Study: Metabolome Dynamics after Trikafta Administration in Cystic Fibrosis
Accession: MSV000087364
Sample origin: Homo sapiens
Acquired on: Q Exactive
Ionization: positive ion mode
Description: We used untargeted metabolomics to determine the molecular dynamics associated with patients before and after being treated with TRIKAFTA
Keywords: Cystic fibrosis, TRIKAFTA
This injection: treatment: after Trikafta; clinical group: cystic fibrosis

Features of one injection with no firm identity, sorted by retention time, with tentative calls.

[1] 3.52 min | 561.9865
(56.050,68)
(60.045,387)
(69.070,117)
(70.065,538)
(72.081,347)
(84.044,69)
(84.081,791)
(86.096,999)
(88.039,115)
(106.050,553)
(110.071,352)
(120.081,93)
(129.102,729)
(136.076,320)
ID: Low-mass fragments fit 136.076 C8H10NO+, 129.102 C6H13N2O+, 120.081 C8H10N+, 110.071 C5H8N3+, 106.050 C3H8NO3+, 88.039 C3H6NO2+, 86.096 C5H12N+, 84.081 C5H10N+, 84.044 C4H6NO+, 72.081 C4H10N+, 70.065 C4H8N+, 69.070 C5H9+, 60.045 C2H6NO+, 56.050 C3H6N+. Often a marker: 136.076 (tyrosine immonium), 110.071 (histidine immonium), 86.096 (leucine or isoleucine immonium); isomers are possible. No formula scored well. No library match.

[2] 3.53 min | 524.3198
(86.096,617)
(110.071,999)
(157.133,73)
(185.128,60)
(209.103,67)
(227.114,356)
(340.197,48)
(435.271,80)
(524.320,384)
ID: Ion C24H42N7O6+, likely [M+H]+ of C24H41N7O6; structure open.
Structure candidates for C24H41N7O6 [M+H]+, most likely first: CCC(C)C(N)C(=O)NC(Cc1cnc[nH]1)C(=O)NC(C)C(=O)NC(C(=O)NC(C)C(=O)O)C(C)CC (in silico) (0.08) | CC(C)CC(N)C(=O)NC(C)C(=O)NC(Cc1cnc[nH]1)C(=O)NC(CC(C)C)C(=O)NC(C)C(=O)O (in silico) (0.06) | something else (0.86)
Peaks: 524.320 = C24H42N7O6+ (precursor) | 435.271 = C21H35N6O4+ | 340.197 = C15H26N5O4+ | 227.114 = C9H15N4O3+ | 209.103 = C9H13N4O2+ | 185.128 = C9H17N2O2+ | 157.133 = C8H17N2O+ | 110.071 = C5H8N3+ | 86.096 = C5H12N+

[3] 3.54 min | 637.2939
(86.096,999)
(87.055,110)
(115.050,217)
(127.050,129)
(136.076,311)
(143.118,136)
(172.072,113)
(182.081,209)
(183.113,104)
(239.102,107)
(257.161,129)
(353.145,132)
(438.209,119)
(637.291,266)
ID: Low-mass fragments fit 172.072 C6H10N3O3+, 143.118 C7H15N2O+, 136.076 C8H10NO+, 127.050 C5H7N2O2+, 115.050 C4H7N2O2+, 87.055 C3H7N2O+, 86.096 C5H12N+. Often a marker: 136.076 (tyrosine immonium); isomers are possible. Formula candidates: C26H45N4O14+ 0.45. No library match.

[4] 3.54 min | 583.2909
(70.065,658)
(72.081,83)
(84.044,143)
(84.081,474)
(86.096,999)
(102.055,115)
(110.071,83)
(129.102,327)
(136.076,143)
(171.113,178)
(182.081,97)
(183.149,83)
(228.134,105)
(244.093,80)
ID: Low-mass fragments fit 171.113 C8H15N2O2+, 136.076 C8H10NO+, 129.102 C6H13N2O+, 110.071 C5H8N3+, 102.055 C4H8NO2+, 86.096 C5H12N+, 84.081 C5H10N+, 84.044 C4H6NO+, 72.081 C4H10N+, 70.065 C4H8N+. Often a marker: 86.096 (leucine or isoleucine immonium), 84.081 (lysine or pipecolate immonium), 70.065 (proline immonium); isomers are possible. Formula candidates: C26H43N6O7S+ 0.08. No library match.

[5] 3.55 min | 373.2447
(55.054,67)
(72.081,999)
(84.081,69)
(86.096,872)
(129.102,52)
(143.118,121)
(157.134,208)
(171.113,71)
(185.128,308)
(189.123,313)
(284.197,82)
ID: [M+H]+ of C17H32N4O5; a weak lead is CCC(C)C(NC(=O)C(C)NC(=O)C(N)C(C)C)C(=O)NC(C)C(=O)O or something close to it. Likely class: Polypeptides.
Peaks: 284.197 = C14H26N3O3+ | 189.123 = C8H17N2O3+ | 185.128 = C9H17N2O2+ | 171.113 = C8H15N2O2+ | 157.134 = C8H17N2O+ | 143.118 = C7H15N2O+ | 129.102 = C6H13N2O+ | 86.096 = C5H12N+ | 84.081 = C5H10N+ | 72.081 = C4H10N+ | 55.054 = C4H7+

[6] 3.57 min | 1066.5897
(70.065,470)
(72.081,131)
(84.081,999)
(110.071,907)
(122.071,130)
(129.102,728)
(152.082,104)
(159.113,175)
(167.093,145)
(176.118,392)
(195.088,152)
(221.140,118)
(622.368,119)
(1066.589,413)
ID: Low-mass fragments fit 167.093 C7H11N4O+, 159.113 C7H15N2O2+, 152.082 C7H10N3O+, 129.102 C6H13N2O+, 122.071 C6H8N3+, 110.071 C5H8N3+, 84.081 C5H10N+, 72.081 C4H10N+, 70.065 C4H8N+. Often a marker: 110.071 (histidine immonium), 84.081 (lysine or pipecolate immonium), 70.065 (proline immonium); isomers are possible. No formula scored well. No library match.

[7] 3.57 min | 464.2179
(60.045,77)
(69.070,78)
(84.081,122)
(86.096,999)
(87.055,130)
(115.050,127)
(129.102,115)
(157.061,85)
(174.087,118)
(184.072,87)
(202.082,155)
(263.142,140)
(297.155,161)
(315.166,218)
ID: Ion C18H34N5O7S+, likely [M+H]+ of C18H33N5O7S; structure open. Likely class: Polypeptides.
Structure candidates for C18H33N5O7S [M+H]+, most likely first: CCC(C)C(NC(=O)C(CO)NC(=O)C(N)CC(N)=O)C(=O)NC(CCSC)C(=O)O (in silico) (0.10) | CSCCC(NC(=O)C(CC(C)C)NC(=O)C(CO)NC(=O)C(N)CC(N)=O)C(=O)O (in silico) (0.06) | something else (0.84)
Peaks: 315.166 = C13H23N4O5+ | 297.155 = C13H21N4O4+ | 263.142 = C11H23N2O3S+ | 202.082 = C7H12N3O4+ | 184.072 = C7H10N3O3+ | 174.087 = C6H12N3O3+ | 157.061 = C6H9N2O3+ | 129.102 = C6H13N2O+ | 115.050 = C4H7N2O2+ | 87.055 = C3H7N2O+ | 86.096 = C5H12N+ | 84.081 = C5H10N+ | 69.070 = C5H9+ | 60.045 = C2H6NO+

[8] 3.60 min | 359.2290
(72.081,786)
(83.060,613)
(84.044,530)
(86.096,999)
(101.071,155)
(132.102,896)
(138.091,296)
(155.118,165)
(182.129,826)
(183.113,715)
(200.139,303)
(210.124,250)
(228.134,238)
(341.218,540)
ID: [M+H]+ of C16H30N4O5; a weak lead is Gln-Val-Leu, CC(C)CC(NC(=O)C(NC(=O)C(N)CCC(N)=O)C(C)C)C(=O)O or something close to it.
Structure candidates for C16H30N4O5 [M+H]+, most likely first: Gln-Val-Leu, CC(C)CC(NC(=O)C(NC(=O)C(N)CCC(N)=O)C(C)C)C(=O)O (0.26) | Gln-Val-Ile, CCC(C)C(NC(=O)C(NC(=O)C(N)CCC(N)=O)C(C)C)C(=O)O (0.07) | something else (0.67)
Peaks: 341.218 = C16H29N4O4+ | 228.134 = C10H18N3O3+ | 210.124 = C10H16N3O2+ | 200.139 = C9H18N3O2+ | 183.113 = C9H15N2O2+ | 182.129 = C9H16N3O+ | 155.118 = C8H15N2O+ | 138.091 = C8H12NO+ | 132.102 = C6H14NO2+ | 101.071 = C4H9N2O+ | 86.096 = C5H12N+ | 84.044 = C4H6NO+ | 83.060 = C4H7N2+ | 72.081 = C4H10N+

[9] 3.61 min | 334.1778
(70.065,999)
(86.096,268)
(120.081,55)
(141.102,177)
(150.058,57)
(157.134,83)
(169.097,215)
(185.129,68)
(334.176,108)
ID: Ion formula probably C17H24N3O4+.
Peaks: 334.176 = C17H24N3O4+ (precursor) | 185.129 = C9H17N2O2+ | 169.097 = C8H13N2O2+ | 157.134 = C8H17N2O+ | 141.102 = C7H13N2O+ | 120.081 = C8H10N+ | 86.096 = C5H12N+ | 70.065 = C4H8N+

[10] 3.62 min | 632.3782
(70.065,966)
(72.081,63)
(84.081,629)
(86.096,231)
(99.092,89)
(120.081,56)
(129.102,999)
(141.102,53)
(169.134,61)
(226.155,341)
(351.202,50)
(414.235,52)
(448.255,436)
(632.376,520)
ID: Ion formula probably C31H50N7O7+. Another ion of the same compound would help confirm this.
Peaks: 632.376 = C31H50N7O7+ (precursor) | 448.255 = C22H34N5O5+ | 414.235 = C18H32N5O6+ | 351.202 = C17H27N4O4+ | 226.155 = C11H20N3O2+ | 169.134 = C9H17N2O+ | 141.102 = C7H13N2O+ | 129.102 = C6H13N2O+ | 120.081 = C8H10N+ | 99.092 = C5H11N2+ | 86.096 = C5H12N+ | 84.081 = C5H10N+ | 72.081 = C4H10N+ | 70.065 = C4H8N+

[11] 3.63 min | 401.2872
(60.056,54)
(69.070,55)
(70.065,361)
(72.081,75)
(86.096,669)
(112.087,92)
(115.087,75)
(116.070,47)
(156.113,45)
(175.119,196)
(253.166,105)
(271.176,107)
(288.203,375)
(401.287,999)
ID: [M+H]+ of C18H36N6O4; a weak lead is Ile-Arg-Leu, CCC(C)C(N)C(=O)NC(CCCN=C(N)N)C(=O)NC(CC(C)C)C(=O)O or something close to it. Likely class: Polypeptides.
Peaks: 401.287 = C18H37N6O4+ (precursor) | 288.203 = C12H26N5O3+ | 271.176 = C12H23N4O3+ | 253.166 = C12H21N4O2+ | 175.119 = C6H15N4O2+ | 156.113 = C7H14N3O+ | 116.070 = C5H10NO2+ | 115.087 = C5H11N2O+ | 112.087 = C5H10N3+ | 86.096 = C5H12N+ | 72.081 = C4H10N+ | 70.065 = C4H8N+ | 69.070 = C5H9+

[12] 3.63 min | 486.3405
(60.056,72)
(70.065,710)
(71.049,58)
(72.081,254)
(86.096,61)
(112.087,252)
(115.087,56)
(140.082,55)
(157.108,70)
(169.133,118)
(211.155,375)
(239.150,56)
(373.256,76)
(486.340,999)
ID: Ion formula probably C22H44N7O5+.
Peaks: 486.340 = C22H44N7O5+ (precursor) | 373.256 = C16H33N6O4+ | 239.150 = C11H19N4O2+ | 211.155 = C10H19N4O+ | 169.133 = C9H17N2O+ | 157.108 = C6H13N4O+ | 140.082 = C6H10N3O+ | 115.087 = C5H11N2O+ | 112.087 = C5H10N3+ | 86.096 = C5H12N+ | 72.081 = C4H10N+ | 71.049 = C4H7O+ | 70.065 = C4H8N+

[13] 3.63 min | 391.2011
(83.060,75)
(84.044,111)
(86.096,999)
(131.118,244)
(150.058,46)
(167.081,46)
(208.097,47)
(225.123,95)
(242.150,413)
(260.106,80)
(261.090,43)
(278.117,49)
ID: Ion C16H31N4O5S+, likely [M+H]+ of C16H30N4O5S; structure open.
Structure candidates for C16H30N4O5S [M+H]+, most likely first: Ile-Gln-Met, CCC(C)C(N)C(=O)NC(CCC(N)=O)C(=O)NC(CCSC)C(=O)O (0.18) | Leu-Gln-Met, CSCCC(NC(=O)C(CCC(N)=O)NC(=O)C(N)CC(C)C)C(=O)O (0.05) | something else (0.77)
Peaks: 278.117 = C10H20N3O4S+ | 261.090 = C10H17N2O4S+ | 260.106 = C10H18N3O3S+ | 242.150 = C11H20N3O3+ | 225.123 = C11H17N2O3+ | 208.097 = C11H14NO3+ | 167.081 = C8H11N2O2+ | 150.058 = C5H12NO2S+ | 131.118 = C6H15N2O+ | 86.096 = C5H12N+ | 84.044 = C4H6NO+ | 83.060 = C4H7N2+

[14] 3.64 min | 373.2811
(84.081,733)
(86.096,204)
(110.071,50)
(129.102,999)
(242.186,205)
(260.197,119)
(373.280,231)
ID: [M+H]+ of C18H36N4O4; a weak lead is Leu-Lys-Leu, CC(C)CC(N)C(=O)NC(CCCCN)C(=O)NC(CC(C)C)C(=O)O or something close to it. Likely class: Polypeptides.
Peaks: 373.280 = C18H37N4O4+ (precursor) | 260.197 = C12H26N3O3+ | 242.186 = C12H24N3O2+ | 129.102 = C6H13N2O+ | 110.071 = C5H8N3+ | 86.096 = C5H12N+ | 84.081 = C5H10N+

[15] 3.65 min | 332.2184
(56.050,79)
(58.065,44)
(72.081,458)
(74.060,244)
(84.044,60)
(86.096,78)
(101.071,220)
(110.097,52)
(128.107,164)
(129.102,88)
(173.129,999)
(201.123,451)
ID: Ion C15H30N3O5+, likely [M+H]+ of C15H29N3O5; structure open.
Structure candidates for C15H29N3O5 [M+H]+, most likely first: Thr-Val-Leu, CC(C)CC(NC(=O)C(NC(=O)C(N)C(C)O)C(C)C)C(=O)O (0.20) | Thr-Val-Ile, CCC(C)C(NC(=O)C(NC(=O)C(N)C(C)O)C(C)C)C(=O)O (0.14) | something else (0.66)
Peaks: 201.123 = C9H17N2O3+ | 173.129 = C8H17N2O2+ | 129.102 = C6H13N2O+ | 128.107 = C7H14NO+ | 110.097 = C7H12N+ | 101.071 = C4H9N2O+ | 86.096 = C5H12N+ | 84.044 = C4H6NO+ | 74.060 = C3H8NO+ | 72.081 = C4H10N+ | 58.065 = C3H8N+ | 56.050 = C3H6N+

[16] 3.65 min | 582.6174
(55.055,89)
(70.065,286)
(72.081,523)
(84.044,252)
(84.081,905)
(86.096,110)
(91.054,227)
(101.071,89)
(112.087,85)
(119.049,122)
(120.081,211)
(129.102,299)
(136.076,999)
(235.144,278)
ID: Low-mass fragments fit 136.076 C8H10NO+, 129.102 C6H13N2O+, 120.081 C8H10N+, 112.087 C5H10N3+, 101.071 C4H9N2O+, 91.054 C7H7+, 86.096 C5H12N+, 84.081 C5H10N+, 84.044 C4H6NO+, 72.081 C4H10N+, 70.065 C4H8N+, 55.055 C4H7+. Often a marker: 136.076 (tyrosine immonium), 120.081 (phenylalanine immonium), 91.054 (benzyl or tropylium); isomers are possible. Formula candidates: C38H80NO2+ 0.27. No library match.

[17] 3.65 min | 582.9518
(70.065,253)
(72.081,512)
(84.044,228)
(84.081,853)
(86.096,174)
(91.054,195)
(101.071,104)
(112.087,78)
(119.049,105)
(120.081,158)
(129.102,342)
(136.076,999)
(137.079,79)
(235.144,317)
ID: Low-mass fragments fit 136.076 C8H10NO+, 129.102 C6H13N2O+, 120.081 C8H10N+, 112.087 C5H10N3+, 101.071 C4H9N2O+, 91.054 C7H7+, 86.096 C5H12N+, 84.081 C5H10N+, 84.044 C4H6NO+, 72.081 C4H10N+, 70.065 C4H8N+. Often a marker: 136.076 (tyrosine immonium), 120.081 (phenylalanine immonium), 91.054 (benzyl or tropylium); isomers are possible. No formula scored well. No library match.

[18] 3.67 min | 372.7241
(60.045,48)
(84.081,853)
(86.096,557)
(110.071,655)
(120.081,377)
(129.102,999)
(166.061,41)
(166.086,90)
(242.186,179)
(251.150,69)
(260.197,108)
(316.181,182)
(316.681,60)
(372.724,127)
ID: Low-mass fragments fit 129.102 C6H13N2O+, 120.081 C8H10N+, 110.071 C5H8N3+, 86.096 C5H12N+, 84.081 C5H10N+. Often a marker: 120.081 (phenylalanine immonium), 110.071 (histidine immonium), 86.096 (leucine or isoleucine immonium); isomers are possible. No formula scored well. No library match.

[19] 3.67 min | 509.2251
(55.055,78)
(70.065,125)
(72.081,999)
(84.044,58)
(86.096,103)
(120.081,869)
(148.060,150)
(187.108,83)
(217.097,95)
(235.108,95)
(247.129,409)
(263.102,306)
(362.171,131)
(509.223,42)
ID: Ion C23H33N4O9+, likely [M+H]+ of C23H32N4O9; structure open. Likely class: Polypeptides.
Peaks: 509.223 = C23H33N4O9+ (precursor) | 362.171 = C18H24N3O5+ | 263.102 = C13H15N2O4+ | 247.129 = C10H19N2O5+ | 235.108 = C12H15N2O3+ | 217.097 = C12H13N2O2+ | 187.108 = C8H15N2O3+ | 148.060 = C5H10NO4+ | 120.081 = C8H10N+ | 86.096 = C5H12N+ | 84.044 = C4H6NO+ | 72.081 = C4H10N+ | 70.065 = C4H8N+ | 55.055 = C4H7+

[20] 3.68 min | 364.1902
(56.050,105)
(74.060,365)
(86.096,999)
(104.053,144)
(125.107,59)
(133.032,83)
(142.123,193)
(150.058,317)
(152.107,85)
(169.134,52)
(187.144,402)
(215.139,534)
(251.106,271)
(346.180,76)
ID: [M+H]+ of C15H29N3O5S; a weak lead is Thr-Ile-Met, CCC(C)C(NC(=O)C(N)C(C)O)C(=O)NC(CCSC)C(=O)O or something close to it. Likely class: Polypeptides.
Peaks: 346.180 = C15H28N3O4S+ | 251.106 = C9H19N2O4S+ | 215.139 = C10H19N2O3+ | 187.144 = C9H19N2O2+ | 169.134 = C9H17N2O+ | 152.107 = C9H14NO+ | 150.058 = C5H12NO2S+ | 142.123 = C8H16NO+ | 133.032 = C5H9O2S+ | 125.107 = C7H13N2+ | 104.053 = C4H10NS+ | 86.096 = C5H12N+ | 74.060 = C3H8NO+ | 56.050 = C3H6N+

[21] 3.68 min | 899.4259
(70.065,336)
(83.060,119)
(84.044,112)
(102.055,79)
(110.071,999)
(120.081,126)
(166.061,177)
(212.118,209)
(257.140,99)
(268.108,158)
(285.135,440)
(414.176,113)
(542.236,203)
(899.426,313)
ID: Low-mass fragments fit 120.081 C8H10N+, 110.071 C5H8N3+, 102.055 C4H8NO2+, 84.044 C4H6NO+, 83.060 C4H7N2+, 70.065 C4H8N+. Often a marker: 110.071 (histidine immonium), 70.065 (proline immonium); isomers are possible. No formula scored well. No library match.

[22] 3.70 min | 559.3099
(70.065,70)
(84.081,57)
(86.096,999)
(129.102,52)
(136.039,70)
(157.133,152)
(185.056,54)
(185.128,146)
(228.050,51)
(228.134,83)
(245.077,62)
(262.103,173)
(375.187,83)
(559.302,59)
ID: Ion formula probably C24H43N6O9+.
Peaks: 559.302 = C24H43N6O9+ (precursor) | 375.187 = C15H27N4O7+ | 262.103 = C9H16N3O6+ | 245.077 = C9H13N2O6+ | 228.134 = C10H18N3O3+ | 228.050 = C9H10NO6+ | 185.128 = C9H17N2O2+ | 185.056 = C7H9N2O4+ | 157.133 = C8H17N2O+ | 136.039 = C7H6NO2+ | 129.102 = C6H13N2O+ | 86.096 = C5H12N+ | 84.081 = C5H10N+ | 70.065 = C4H8N+

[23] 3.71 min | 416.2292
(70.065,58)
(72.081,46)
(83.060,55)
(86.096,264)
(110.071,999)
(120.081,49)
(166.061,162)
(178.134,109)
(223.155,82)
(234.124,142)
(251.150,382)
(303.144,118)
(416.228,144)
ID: [M+H]+ of C21H29N5O4; a weak lead is CCC(C)C(N)C(=O)NC(Cc1cnc[nH]1)C(=O)NC(Cc1ccccc1)C(=O)O or something close to it. Likely class: Polypeptides.
Structure candidates for C21H29N5O4 [M+H]+, most likely first: CCC(C)C(N)C(=O)NC(Cc1cnc[nH]1)C(=O)NC(Cc1ccccc1)C(=O)O (0.19) | CC(C)CC(N)C(=O)NC(Cc1cnc[nH]1)C(=O)NC(Cc1ccccc1)C(=O)O (0.04) | something else (0.77)
Peaks: 416.228 = C21H30N5O4+ (precursor) | 303.144 = C15H19N4O3+ | 251.150 = C12H19N4O2+ | 234.124 = C12H16N3O2+ | 223.155 = C11H19N4O+ | 178.134 = C10H16N3+ | 166.061 = C7H8N3O2+ | 120.081 = C8H10N+ | 110.071 = C5H8N3+ | 86.096 = C5H12N+ | 83.060 = C4H7N2+ | 72.081 = C4H10N+ | 70.065 = C4H8N+

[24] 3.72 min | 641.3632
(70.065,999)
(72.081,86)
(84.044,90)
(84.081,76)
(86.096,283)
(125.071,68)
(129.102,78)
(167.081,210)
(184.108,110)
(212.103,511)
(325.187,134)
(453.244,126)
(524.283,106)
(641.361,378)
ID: Ion C28H49N8O9+, likely [M+H]+ of C28H48N8O9; structure open. A better scan would help confirm this.
Peaks: 641.361 = C28H49N8O9+ (precursor) | 524.283 = C23H38N7O7+ | 212.103 = C9H14N3O3+ | 184.108 = C8H14N3O2+ | 167.081 = C8H11N2O2+ | 129.102 = C6H13N2O+ | 125.071 = C6H9N2O+ | 86.096 = C5H12N+ | 84.081 = C5H10N+ | 84.044 = C4H6NO+ | 72.081 = C4H10N+ | 70.065 = C4H8N+

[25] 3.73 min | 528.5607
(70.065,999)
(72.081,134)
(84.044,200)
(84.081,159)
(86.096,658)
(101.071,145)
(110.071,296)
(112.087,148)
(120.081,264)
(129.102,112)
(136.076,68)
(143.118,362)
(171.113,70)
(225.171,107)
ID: Low-mass fragments fit 171.113 C8H15N2O2+, 143.118 C7H15N2O+, 136.076 C8H10NO+, 129.102 C6H13N2O+, 120.081 C8H10N+, 112.087 C5H10N3+, 110.071 C5H8N3+, 101.071 C4H9N2O+, 86.096 C5H12N+, 84.081 C5H10N+, 84.044 C4H6NO+, 72.081 C4H10N+, 70.065 C4H8N+. Often a marker: 120.081 (phenylalanine immonium), 110.071 (histidine immonium), 86.096 (leucine or isoleucine immonium); isomers are possible. No formula scored well. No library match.

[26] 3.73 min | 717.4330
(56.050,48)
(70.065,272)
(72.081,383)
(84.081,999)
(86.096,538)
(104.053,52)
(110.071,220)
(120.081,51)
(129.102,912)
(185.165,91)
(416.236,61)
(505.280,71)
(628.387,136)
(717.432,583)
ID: Low-mass fragments fit 129.102 C6H13N2O+, 120.081 C8H10N+, 110.071 C5H8N3+, 86.096 C5H12N+, 84.081 C5H10N+, 72.081 C4H10N+, 70.065 C4H8N+. Often a marker: 110.071 (histidine immonium), 86.096 (leucine or isoleucine immonium), 84.081 (lysine or pipecolate immonium); isomers are possible. No formula scored well. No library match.

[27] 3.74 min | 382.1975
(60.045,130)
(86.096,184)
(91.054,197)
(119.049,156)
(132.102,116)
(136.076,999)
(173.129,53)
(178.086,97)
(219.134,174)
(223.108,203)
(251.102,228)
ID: Ion C18H28N3O6+, likely [M+H]+ of C18H27N3O6; structure open. Likely class: Polypeptides.
Structure candidates for C18H27N3O6 [M+H]+, most likely first: Tyr-Ser-Leu, CC(C)CC(NC(=O)C(CO)NC(=O)C(N)Cc1ccc(O)cc1)C(=O)O (0.30) | Tyr-Ser-Ile, CCC(C)C(NC(=O)C(CO)NC(=O)C(N)Cc1ccc(O)cc1)C(=O)O (0.03) | something else (0.67)
Peaks: 251.102 = C12H15N2O4+ | 223.108 = C11H15N2O3+ | 219.134 = C9H19N2O4+ | 178.086 = C10H12NO2+ | 173.129 = C8H17N2O2+ | 136.076 = C8H10NO+ | 132.102 = C6H14NO2+ | 119.049 = C8H7O+ | 91.054 = C7H7+ | 86.096 = C5H12N+ | 60.045 = C2H6NO+

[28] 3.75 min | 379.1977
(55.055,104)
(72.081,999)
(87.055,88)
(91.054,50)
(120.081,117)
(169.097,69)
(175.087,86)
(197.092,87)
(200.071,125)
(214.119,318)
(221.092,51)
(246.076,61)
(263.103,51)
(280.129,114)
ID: Likely Val-Asn-Phe, CC(C)C(N)C(=O)NC(CC(N)=O)C(=O)NC(Cc1ccccc1)C(=O)O or a close isomer (C18H26N4O5, [M+H]+). Likely class: Polypeptides.
Structure candidates for C18H26N4O5 [M+H]+, most likely first: Val-Asn-Phe, CC(C)C(N)C(=O)NC(CC(N)=O)C(=O)NC(Cc1ccccc1)C(=O)O (0.78) | something else (0.22)
Peaks: 280.129 = C13H18N3O4+ | 263.103 = C13H15N2O4+ | 246.076 = C13H12NO4+ | 221.092 = C11H13N2O3+ | 214.119 = C9H16N3O3+ | 200.071 = C12H10NO2+ | 197.092 = C9H13N2O3+ | 175.087 = C10H11N2O+ | 169.097 = C8H13N2O2+ | 120.081 = C8H10N+ | 91.054 = C7H7+ | 87.055 = C3H7N2O+ | 72.081 = C4H10N+ | 55.055 = C4H7+

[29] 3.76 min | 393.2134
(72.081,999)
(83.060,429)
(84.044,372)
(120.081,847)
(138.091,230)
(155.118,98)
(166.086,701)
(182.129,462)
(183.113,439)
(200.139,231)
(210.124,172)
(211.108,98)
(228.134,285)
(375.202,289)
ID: [M+H]+ of C19H28N4O5; a weak lead is Gln-Val-Phe, CC(C)C(NC(=O)C(N)CCC(N)=O)C(=O)NC(Cc1ccccc1)C(=O)O or something close to it. Likely class: Polypeptides.
Structure candidates for C19H28N4O5 [M+H]+, most likely first: Gln-Val-Phe, CC(C)C(NC(=O)C(N)CCC(N)=O)C(=O)NC(Cc1ccccc1)C(=O)O (0.52) | something else (0.48)
Peaks: 375.202 = C19H27N4O4+ | 228.134 = C10H18N3O3+ | 211.108 = C10H15N2O3+ | 210.124 = C10H16N3O2+ | 200.139 = C9H18N3O2+ | 183.113 = C9H15N2O2+ | 182.129 = C9H16N3O+ | 166.086 = C9H12NO2+ | 155.118 = C8H15N2O+ | 138.091 = C8H12NO+ | 120.081 = C8H10N+ | 84.044 = C4H6NO+ | 83.060 = C4H7N2+ | 72.081 = C4H10N+
